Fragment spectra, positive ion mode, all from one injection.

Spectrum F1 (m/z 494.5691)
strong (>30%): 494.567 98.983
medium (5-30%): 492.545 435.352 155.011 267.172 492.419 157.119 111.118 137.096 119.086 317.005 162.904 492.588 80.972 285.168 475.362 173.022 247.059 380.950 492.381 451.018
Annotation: Tentative composition C34H72N+. A better scan would help confirm this. Eluted at 8.5 min.

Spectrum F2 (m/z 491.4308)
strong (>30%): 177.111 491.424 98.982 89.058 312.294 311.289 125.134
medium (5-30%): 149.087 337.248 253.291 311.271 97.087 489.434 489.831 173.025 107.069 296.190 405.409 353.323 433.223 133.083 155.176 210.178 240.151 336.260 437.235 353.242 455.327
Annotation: Fragments with one fitting formula: 107.069 C4H11O3+, 89.058 C4H9O2+. Eluted at 8.6 min.

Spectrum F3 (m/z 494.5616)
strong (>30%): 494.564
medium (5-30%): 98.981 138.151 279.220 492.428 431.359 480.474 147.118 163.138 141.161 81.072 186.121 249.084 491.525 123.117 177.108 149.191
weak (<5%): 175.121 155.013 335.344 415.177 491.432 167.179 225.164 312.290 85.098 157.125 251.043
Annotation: Fragments with one fitting formula: 167.179 C12H23+, 123.117 C9H15+. Eluted at 8.5 min.

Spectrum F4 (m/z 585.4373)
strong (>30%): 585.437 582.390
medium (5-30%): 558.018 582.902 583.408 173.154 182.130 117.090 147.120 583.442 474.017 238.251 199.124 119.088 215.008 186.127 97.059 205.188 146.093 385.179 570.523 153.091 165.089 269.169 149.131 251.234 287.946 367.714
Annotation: Tentative composition C33H61O8+. A better scan would help confirm this. Some main peaks are unassigned, so the spectrum may be mixed. Eluted at 8.6 min.

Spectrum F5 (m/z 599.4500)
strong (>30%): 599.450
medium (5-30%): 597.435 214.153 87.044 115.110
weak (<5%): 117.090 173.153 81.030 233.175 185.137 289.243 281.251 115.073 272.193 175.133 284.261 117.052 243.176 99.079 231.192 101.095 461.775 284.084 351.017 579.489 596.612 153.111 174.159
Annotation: Tentative composition C32H64NaO8+. A better scan would help confirm this. Eluted at 8.7 min.

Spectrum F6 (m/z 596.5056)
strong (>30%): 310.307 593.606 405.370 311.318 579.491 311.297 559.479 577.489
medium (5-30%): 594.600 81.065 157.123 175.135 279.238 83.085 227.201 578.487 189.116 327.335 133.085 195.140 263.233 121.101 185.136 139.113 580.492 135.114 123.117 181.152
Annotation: Tentative composition C32H70NO8+. A better scan would help confirm this. Eluted at 8.5 min.

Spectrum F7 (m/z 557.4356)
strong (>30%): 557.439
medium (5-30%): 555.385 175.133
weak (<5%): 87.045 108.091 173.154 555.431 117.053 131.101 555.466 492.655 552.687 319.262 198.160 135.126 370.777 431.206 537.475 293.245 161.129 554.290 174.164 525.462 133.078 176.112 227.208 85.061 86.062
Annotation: Fragments with one fitting formula: 173.154 C10H21O2+, 117.053 C5H9O3+. Eluted at 8.6 min.

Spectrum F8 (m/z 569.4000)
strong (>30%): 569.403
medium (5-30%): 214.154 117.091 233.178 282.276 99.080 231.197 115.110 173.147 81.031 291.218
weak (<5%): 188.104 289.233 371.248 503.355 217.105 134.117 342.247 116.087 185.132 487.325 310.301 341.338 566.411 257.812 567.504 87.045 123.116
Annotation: Tentative composition C30H58NaO8+. A better scan would help confirm this. Eluted at 8.6 min.

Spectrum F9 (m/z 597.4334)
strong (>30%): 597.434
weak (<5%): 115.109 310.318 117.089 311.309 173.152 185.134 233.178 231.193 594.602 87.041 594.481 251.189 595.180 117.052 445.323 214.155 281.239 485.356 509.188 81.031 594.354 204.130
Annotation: Tentative composition C32H62NaO8+. Another ion of the same compound would help confirm this. Eluted at 8.8 min.

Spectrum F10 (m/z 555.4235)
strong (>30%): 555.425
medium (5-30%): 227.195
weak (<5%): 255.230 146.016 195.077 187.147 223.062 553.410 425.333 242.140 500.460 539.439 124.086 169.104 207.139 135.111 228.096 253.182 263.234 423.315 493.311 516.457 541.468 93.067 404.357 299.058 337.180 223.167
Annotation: Ion formula C30H60NaO7+; adduct and structure open. A better scan would help confirm this. Eluted at 8.7 min.

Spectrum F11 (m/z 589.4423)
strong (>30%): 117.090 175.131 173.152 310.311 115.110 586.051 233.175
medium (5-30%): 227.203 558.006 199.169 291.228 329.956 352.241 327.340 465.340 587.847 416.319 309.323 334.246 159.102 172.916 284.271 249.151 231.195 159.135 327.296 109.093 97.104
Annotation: Tentative composition C36H61O6+. A better scan would help confirm this. Some main peaks are unassigned, so the spectrum may be mixed. Eluted at 8.7 min.

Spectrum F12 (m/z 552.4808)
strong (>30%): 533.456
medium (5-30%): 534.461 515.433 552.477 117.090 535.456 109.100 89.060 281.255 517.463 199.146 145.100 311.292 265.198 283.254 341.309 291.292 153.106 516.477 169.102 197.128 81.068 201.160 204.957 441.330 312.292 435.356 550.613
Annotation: Precursor loses NH3 to 535.456. Ion formula C30H66NO7+; adduct and structure open. A better scan would help confirm this. Some main peaks are unassigned, so the spectrum may be mixed. Eluted at 8.6 min.

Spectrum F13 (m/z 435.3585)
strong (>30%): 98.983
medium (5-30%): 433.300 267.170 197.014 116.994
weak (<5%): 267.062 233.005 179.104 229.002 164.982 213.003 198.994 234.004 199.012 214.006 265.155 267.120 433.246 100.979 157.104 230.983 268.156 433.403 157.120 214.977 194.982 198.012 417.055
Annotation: [M+H]+ of C24H51O4P; best candidate, uncertain: Tris(2-ethylhexyl)phosphate, CCCCC(CC)COP(=O)(OCC(CC)CCCC)OCC(CC)CCCC. Some main peaks are unassigned, so the spectrum may be mixed. Eluted at 8.7 min.

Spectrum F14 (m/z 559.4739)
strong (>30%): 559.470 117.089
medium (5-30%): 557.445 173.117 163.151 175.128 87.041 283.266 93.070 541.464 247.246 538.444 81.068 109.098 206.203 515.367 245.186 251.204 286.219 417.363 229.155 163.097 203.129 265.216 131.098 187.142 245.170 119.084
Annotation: Precursor loses H2O to 541.464. Tentative composition C36H63O4+. A better scan would help confirm this. Eluted at 8.6 min.

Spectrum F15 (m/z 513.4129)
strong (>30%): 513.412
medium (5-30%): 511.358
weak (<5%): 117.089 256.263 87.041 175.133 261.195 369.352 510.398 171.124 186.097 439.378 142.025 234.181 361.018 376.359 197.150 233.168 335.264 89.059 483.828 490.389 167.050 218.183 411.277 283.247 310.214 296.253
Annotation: Tentative composition C28H58NaO6+. Another ion of the same compound would help confirm this. Eluted at 8.6 min.

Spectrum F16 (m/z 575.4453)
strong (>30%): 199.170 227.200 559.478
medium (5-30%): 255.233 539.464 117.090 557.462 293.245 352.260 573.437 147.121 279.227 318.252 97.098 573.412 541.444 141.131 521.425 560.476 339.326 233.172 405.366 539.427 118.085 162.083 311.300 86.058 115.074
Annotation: Unknown. Eluted at 8.8 min.

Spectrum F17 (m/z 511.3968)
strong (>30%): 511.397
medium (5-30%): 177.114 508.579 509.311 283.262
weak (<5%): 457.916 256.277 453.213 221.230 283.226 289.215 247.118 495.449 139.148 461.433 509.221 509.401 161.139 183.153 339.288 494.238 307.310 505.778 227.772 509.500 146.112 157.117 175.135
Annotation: Tentative composition C28H56NaO6+. A better scan would help confirm this. Eluted at 8.7 min.

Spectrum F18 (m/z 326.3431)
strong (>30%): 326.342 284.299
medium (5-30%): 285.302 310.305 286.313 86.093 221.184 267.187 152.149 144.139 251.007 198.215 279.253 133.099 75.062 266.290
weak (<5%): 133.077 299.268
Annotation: Ion formula C21H44NO+; adduct and structure open. A better scan would help confirm this. Eluted at 8.5 min.

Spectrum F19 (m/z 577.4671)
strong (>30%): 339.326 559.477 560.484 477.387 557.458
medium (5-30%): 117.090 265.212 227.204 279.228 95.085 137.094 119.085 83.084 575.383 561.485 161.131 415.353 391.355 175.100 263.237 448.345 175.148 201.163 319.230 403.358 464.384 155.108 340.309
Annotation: Tentative composition C32H65O8+. A better scan would help confirm this. Some main peaks are unassigned, so the spectrum may be mixed. Eluted at 8.7 min.

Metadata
Organism: Homo sapiens
Instrument: maXis
Study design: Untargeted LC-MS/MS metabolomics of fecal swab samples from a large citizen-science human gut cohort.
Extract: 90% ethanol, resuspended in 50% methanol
Material: feces
Clinical group: healthy
Data set: AmericanGut3K dataset
Accession: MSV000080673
